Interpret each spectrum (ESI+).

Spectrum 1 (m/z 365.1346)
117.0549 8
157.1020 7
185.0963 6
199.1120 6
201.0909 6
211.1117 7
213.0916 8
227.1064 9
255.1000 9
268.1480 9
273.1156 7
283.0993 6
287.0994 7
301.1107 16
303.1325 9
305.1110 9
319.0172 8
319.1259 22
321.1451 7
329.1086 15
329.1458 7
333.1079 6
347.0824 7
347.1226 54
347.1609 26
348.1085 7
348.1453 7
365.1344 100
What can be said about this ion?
Mass differences fit NH3 to 348.1085, CH4O to 333.1079, CO2 to 321.1451. Small ions: 117.0549 C5H9O3+. RT 2.7 min.

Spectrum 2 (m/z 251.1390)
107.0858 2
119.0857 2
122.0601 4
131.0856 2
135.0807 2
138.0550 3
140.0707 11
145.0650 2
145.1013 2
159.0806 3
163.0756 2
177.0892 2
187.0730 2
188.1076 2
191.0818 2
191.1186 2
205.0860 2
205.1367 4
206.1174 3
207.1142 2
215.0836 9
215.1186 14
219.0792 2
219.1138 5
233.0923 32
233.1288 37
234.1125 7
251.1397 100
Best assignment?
Ion C13H19N2O3+, likely [M+H]+ of C13H18N2O3; structure open. RT 2.7 min.

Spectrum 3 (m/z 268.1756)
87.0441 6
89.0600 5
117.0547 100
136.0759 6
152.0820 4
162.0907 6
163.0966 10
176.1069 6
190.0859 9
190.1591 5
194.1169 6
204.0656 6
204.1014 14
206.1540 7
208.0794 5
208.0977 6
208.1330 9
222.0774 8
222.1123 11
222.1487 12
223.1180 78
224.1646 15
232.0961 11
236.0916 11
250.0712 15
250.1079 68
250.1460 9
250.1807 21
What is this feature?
Ion C11H26NO6+, likely [M+NH4]+ of C11H22O6; structure open. This scan alone may not settle the call. RT 2.8 min.

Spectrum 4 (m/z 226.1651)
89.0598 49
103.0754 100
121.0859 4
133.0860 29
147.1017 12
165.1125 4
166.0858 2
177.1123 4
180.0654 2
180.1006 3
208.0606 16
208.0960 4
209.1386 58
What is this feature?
[M+NH4]+ of C9H20O5, probably COCCOCCOCCOCCO. Class: Organooxygen compounds. RT 2.8 min.
Ranked candidates for C9H20O5 [M+NH4]+: 0.71 COCCOCCOCCOCCO | 0.29 not listed

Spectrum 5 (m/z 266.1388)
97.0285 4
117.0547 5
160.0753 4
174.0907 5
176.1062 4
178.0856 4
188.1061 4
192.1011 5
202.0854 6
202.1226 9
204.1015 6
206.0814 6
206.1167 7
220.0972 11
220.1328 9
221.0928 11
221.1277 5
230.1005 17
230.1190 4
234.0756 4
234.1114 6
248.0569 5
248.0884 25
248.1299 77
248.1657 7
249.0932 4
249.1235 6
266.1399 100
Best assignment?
Probably not a sample metabolite as such: calcium adduct ion, CaC11H25NO2Na+. RT 2.8 min.

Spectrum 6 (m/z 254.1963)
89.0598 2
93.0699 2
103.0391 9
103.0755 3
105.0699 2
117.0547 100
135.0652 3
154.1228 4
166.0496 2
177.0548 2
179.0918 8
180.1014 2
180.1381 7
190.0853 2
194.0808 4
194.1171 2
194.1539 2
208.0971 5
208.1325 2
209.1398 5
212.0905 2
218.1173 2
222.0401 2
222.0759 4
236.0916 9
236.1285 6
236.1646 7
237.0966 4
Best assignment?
Main product ions: 154.1228 C9H16NO+, 117.0547 C5H9O3+, 103.0391 C4H7O3+. Ion formula probably C11H28NO5+. RT 2.8 min.

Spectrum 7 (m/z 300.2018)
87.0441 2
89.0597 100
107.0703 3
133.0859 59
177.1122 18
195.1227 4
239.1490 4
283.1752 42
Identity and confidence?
[M+NH4]+ of C12H26O7, probably Hexaethylene glycol, OCCOCCOCCOCCOCCOCCO. Class: Organooxygen compounds. RT 2.8 min.
Ranked candidates for C12H26O7 [M+NH4]+: 0.77 Hexaethylene glycol, OCCOCCOCCOCCOCCOCCO | 0.23 not listed

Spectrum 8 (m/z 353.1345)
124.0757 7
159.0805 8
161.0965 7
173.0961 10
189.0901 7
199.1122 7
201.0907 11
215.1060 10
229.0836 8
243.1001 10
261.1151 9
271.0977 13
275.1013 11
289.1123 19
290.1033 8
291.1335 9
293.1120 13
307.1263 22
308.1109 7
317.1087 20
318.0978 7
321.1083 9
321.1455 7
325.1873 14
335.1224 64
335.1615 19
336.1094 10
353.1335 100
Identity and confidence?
Ion formula probably C16H21N2O7+. This scan alone may not settle the call. RT 2.8 min.

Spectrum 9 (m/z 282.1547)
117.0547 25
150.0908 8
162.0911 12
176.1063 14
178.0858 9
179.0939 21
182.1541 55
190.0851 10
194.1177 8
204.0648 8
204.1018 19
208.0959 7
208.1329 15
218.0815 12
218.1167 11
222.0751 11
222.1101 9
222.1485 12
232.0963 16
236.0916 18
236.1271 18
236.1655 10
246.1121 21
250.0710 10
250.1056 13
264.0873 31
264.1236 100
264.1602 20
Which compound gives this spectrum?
Composition C11H24NO7+; not identified further. This scan alone may not settle the call. RT 2.8 min.

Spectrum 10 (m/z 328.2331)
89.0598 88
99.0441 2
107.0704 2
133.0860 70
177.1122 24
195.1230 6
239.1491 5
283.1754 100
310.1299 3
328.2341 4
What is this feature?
Main product ions: 283.1754 C12H27O7+, 133.0860 C6H13O3+, 89.0598 C4H9O2+. [M+NH4]+ of C14H30O7; best candidate, uncertain: CCOCCOCCOCCOCCOCCOCCO. RT 2.9 min.
Ranked candidates for C14H30O7 [M+NH4]+: 0.63 CCOCCOCCOCCOCCOCCOCCO | 0.37 not listed

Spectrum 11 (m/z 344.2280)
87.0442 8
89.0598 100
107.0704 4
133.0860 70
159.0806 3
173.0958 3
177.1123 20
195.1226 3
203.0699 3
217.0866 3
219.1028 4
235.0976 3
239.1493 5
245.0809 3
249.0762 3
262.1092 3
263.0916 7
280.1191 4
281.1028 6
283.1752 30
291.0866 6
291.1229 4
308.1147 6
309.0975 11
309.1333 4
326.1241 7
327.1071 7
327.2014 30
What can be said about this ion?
[M+NH4]+ of C14H30O8; best candidate, uncertain: heptaethylene glycol, OCCOCCOCCOCCOCCOCCOCCO. RT 2.9 min.
Ranked candidates for C14H30O8 [M+NH4]+: 0.53 heptaethylene glycol, OCCOCCOCCOCCOCCOCCOCCO | 0.47 not listed

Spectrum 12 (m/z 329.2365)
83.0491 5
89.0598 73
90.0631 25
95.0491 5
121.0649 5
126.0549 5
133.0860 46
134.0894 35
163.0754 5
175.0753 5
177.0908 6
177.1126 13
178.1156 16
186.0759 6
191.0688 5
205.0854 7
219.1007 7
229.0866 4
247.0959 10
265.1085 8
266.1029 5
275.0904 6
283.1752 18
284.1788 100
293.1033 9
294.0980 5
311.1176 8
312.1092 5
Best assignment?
Ion formula probably C14H34NO7+. The selected precursor is its M+1 isotope peak. RT 2.9 min.

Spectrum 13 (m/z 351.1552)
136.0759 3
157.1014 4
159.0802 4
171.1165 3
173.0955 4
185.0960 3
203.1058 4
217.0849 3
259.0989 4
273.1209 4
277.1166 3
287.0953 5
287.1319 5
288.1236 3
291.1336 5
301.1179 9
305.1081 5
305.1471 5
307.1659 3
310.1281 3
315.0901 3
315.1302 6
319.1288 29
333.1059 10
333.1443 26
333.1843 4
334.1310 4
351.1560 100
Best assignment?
Fragments: 333.1443 C17H21N2O5+, 319.1288 C16H19N2O5+, 301.1179 C16H17N2O4+, 291.1336 C15H19N2O4+. Ion formula probably C17H23N2O6+. RT 3.0 min.

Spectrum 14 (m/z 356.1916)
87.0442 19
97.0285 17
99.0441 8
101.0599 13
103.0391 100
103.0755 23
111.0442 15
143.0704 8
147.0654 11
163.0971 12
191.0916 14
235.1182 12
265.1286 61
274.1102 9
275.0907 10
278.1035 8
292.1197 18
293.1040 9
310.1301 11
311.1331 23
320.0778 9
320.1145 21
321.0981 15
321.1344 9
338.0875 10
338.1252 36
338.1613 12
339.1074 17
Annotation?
Ion C14H30NO9+, likely [M+NH4]+ of C14H26O9; structure open. This scan alone may not settle the call. RT 3.0 min.
Ranked candidates for C14H26O9 [M+NH4]+: 0.15 CCOC(=O)COCCOCCOCCOCCOCC(=O)O | 0.85 not listed

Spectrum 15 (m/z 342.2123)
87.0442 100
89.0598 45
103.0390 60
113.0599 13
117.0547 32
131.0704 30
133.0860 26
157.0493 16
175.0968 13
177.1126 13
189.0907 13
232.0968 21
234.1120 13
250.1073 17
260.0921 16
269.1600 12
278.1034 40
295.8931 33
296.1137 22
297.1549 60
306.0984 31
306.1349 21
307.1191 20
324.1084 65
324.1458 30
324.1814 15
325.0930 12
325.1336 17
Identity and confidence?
Ion C14H32NO8+, likely [M+NH4]+ of C14H28O8; structure open. RT 3.0 min.

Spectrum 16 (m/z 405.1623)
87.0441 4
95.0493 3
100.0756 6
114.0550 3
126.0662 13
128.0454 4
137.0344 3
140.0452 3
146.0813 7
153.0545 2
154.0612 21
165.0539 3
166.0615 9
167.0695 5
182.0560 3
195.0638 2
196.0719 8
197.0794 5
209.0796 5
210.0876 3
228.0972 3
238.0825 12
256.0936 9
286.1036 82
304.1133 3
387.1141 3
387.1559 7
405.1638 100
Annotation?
Formula candidates: C15H25N4O9+, score 0.37. Small ions: 154.0612 C6H8N3O2+, 146.0813 C6H12NO3+, 126.0662 C5H8N3O+. RT 3.0 min.

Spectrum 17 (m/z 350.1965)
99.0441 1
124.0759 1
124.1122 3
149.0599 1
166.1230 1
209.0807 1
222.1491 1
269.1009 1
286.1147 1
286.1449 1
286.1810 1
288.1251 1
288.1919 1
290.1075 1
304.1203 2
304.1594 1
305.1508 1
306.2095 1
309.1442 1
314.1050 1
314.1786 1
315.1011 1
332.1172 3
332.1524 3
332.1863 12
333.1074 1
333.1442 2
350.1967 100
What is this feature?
Ion formula probably C19H28NO5+. This scan alone may not settle the call. RT 3.1 min.

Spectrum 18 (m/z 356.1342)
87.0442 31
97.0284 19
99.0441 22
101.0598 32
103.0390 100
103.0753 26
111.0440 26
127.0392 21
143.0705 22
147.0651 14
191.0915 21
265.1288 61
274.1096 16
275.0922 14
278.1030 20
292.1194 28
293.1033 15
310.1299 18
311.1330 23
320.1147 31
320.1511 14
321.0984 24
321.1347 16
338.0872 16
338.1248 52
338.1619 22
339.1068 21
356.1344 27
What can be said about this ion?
Ion formula probably C16H22NO8+. RT 3.1 min.

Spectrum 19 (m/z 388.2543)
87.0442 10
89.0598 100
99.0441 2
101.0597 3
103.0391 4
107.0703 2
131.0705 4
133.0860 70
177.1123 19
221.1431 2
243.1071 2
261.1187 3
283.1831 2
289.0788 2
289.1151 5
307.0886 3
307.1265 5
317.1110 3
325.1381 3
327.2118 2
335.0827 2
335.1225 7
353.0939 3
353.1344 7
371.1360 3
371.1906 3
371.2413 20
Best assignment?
Fragments: 133.0860 C6H13O3+, 89.0598 C4H9O2+. [M+NH4]+ of C16H34O9, probably Octaethylene glycol, OCCOCCOCCOCCOCCOCCOCCOCCO. Class: Organooxygen compounds. RT 3.1 min.
Ranked candidates for C16H34O9 [M+NH4]+: 0.74 Octaethylene glycol, OCCOCCOCCOCCOCCOCCOCCOCCO | 0.26 not listed

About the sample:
Source given for the study: environmental samples
Acquired on: Q Exactive
Run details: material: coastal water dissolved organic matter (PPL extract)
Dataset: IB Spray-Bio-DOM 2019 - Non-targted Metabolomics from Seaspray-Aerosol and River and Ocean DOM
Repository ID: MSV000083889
